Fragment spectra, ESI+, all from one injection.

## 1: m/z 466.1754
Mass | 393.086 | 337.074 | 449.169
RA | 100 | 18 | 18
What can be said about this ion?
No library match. Formula: undetermined. Eluted at 10.6 min.

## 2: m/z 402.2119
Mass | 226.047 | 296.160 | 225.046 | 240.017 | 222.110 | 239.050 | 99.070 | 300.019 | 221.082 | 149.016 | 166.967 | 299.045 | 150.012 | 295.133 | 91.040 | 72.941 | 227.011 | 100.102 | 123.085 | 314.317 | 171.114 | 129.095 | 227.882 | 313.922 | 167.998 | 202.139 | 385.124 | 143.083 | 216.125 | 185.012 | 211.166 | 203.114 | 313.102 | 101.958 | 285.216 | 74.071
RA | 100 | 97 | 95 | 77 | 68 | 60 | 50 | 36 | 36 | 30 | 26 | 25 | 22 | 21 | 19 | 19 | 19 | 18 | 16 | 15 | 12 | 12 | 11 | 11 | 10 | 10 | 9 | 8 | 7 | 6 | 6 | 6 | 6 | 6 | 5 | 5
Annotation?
Reads as siloxane background ion. This scan alone may not settle the call. (p = 0.93). Eluted at 10.6 min.

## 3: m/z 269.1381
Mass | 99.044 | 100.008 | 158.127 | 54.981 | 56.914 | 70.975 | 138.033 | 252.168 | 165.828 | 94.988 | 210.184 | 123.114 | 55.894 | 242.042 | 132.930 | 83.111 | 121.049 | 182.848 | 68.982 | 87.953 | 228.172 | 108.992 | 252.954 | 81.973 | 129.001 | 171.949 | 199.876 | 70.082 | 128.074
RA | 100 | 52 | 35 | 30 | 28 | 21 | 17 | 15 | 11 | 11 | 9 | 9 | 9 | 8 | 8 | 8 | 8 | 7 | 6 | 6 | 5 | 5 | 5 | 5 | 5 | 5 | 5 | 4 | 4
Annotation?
Ion formula probably C14H21O5+. Much of the strong signal is not assigned to this ion. Eluted at 10.6 min.

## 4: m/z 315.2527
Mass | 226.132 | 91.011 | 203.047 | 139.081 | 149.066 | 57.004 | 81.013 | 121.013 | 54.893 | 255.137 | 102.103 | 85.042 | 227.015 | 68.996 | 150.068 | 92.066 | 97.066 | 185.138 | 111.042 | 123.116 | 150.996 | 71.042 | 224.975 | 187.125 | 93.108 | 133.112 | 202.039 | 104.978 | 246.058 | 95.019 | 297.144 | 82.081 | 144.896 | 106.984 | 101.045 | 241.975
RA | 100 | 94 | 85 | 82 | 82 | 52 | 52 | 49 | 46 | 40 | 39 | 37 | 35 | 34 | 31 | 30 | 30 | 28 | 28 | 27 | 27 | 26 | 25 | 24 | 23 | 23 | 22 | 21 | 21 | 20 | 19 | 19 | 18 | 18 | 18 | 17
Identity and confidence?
Ion formula probably C18H35O4+. Much of the strong signal is not assigned to this ion. Eluted at 10.6 min.

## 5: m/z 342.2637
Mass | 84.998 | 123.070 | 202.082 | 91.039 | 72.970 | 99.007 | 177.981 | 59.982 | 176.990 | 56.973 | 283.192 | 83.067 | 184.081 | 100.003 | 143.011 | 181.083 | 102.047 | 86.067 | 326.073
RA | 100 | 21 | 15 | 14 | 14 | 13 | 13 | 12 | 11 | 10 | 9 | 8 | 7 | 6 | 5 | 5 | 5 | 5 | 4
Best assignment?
Composition C19H36NO4+; not identified further. This scan alone may not settle the call. Much of the strong signal is not assigned to this ion. Eluted at 10.6 min.

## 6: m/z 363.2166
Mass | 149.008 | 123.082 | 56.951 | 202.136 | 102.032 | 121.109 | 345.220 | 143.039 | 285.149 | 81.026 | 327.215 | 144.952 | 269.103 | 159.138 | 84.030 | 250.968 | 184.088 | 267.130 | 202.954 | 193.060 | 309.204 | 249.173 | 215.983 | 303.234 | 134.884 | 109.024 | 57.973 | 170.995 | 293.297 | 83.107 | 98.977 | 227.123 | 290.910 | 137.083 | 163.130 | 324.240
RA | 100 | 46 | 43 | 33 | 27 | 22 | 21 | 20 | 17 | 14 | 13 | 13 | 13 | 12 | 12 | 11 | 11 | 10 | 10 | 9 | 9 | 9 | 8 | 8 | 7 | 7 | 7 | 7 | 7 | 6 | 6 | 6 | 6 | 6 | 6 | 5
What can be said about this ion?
Ion formula probably C21H31O5+. Much of the strong signal is not assigned to this ion. Eluted at 10.6 min.

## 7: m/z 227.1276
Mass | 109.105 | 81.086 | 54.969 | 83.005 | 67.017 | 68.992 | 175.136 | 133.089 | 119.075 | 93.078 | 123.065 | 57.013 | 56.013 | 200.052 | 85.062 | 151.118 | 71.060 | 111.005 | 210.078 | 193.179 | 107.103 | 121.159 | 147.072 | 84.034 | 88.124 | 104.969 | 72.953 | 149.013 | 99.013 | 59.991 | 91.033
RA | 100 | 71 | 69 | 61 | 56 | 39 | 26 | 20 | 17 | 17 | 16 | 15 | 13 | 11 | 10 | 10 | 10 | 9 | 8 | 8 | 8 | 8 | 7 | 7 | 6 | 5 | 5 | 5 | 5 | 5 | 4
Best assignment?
Composition C12H19O4+; not identified further. This scan alone may not settle the call. Much of the strong signal is not assigned to this ion. Eluted at 10.6 min.

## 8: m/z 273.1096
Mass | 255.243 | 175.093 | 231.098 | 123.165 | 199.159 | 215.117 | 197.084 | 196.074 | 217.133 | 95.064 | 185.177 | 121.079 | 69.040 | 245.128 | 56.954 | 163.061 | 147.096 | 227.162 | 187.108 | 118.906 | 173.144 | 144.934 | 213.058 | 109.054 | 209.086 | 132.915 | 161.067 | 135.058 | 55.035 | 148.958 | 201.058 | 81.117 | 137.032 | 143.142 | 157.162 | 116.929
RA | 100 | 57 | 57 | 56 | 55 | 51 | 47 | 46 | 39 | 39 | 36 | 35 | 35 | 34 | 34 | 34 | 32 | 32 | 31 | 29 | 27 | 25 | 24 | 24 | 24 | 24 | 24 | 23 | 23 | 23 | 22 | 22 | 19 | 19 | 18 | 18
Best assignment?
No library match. Formula: undetermined. Precursor loses C2H2O to 231.098, C3H2O3 to 187.108. Eluted at 10.6 min.

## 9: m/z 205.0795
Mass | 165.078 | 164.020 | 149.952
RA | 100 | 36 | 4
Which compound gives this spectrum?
Ion formula probably C11H13N2S+. This scan alone may not settle the call. Much of the strong signal is not assigned to this ion. Eluted at 10.6 min.

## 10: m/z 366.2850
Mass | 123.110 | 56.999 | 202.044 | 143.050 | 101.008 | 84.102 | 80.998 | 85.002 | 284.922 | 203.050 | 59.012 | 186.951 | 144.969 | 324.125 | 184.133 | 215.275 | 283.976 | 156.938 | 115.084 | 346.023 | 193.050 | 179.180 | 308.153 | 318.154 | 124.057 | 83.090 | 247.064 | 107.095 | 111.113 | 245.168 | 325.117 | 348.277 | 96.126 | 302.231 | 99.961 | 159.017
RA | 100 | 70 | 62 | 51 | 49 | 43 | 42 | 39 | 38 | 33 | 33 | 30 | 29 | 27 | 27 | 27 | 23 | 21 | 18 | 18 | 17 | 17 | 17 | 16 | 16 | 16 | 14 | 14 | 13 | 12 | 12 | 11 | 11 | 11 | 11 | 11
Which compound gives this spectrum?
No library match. Formula: undetermined. Eluted at 10.6 min.

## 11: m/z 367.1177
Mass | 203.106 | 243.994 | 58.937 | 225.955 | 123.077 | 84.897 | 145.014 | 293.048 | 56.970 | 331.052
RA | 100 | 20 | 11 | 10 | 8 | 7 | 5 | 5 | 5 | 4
ann | C13H15O2+ (loss of C8H4O4) | - | - | - | - | - | - | - | - | -
What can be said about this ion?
Ion formula probably C21H19O6+. (p = 0.78). Eluted at 10.6 min.

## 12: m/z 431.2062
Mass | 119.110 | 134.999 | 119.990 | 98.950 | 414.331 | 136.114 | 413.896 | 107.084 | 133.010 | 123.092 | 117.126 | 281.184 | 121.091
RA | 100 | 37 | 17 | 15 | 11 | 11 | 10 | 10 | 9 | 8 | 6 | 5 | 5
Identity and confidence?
Composition C24H31O7+; not identified further. This scan alone may not settle the call. Much of the strong signal is not assigned to this ion. Eluted at 10.6 min.

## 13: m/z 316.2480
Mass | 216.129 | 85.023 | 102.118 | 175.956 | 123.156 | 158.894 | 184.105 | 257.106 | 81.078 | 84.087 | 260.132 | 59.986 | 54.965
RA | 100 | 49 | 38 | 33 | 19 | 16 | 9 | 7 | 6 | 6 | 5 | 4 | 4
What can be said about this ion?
Ion formula probably C17H34NO4+. This scan alone may not settle the call. Much of the strong signal is not assigned to this ion. Eluted at 10.6 min.

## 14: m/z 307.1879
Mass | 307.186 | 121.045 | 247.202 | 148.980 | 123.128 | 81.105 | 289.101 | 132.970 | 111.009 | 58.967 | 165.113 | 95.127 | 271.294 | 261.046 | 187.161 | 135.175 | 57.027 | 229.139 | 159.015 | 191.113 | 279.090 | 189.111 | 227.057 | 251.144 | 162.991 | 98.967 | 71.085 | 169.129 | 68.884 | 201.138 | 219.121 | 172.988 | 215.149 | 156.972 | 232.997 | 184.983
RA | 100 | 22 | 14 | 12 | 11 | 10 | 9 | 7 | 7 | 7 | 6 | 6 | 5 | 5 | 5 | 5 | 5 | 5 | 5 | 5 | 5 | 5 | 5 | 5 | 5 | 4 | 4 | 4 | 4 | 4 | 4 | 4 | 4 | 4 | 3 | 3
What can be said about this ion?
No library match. Formula: undetermined. Eluted at 10.6 min.

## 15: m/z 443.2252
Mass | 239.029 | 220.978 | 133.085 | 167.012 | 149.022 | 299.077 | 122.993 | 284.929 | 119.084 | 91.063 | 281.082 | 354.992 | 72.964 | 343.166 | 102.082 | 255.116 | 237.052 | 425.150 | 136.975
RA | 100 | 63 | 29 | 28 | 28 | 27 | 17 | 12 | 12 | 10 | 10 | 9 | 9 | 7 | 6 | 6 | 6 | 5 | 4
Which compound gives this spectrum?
Reads as siloxane background ion. This scan alone may not settle the call. (p = 0.93). Eluted at 10.6 min.

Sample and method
Organism: Homo sapiens
Instrument: Orbitrap Eclipse
Method: MS/MS in quadrupole linear ion trap
Material: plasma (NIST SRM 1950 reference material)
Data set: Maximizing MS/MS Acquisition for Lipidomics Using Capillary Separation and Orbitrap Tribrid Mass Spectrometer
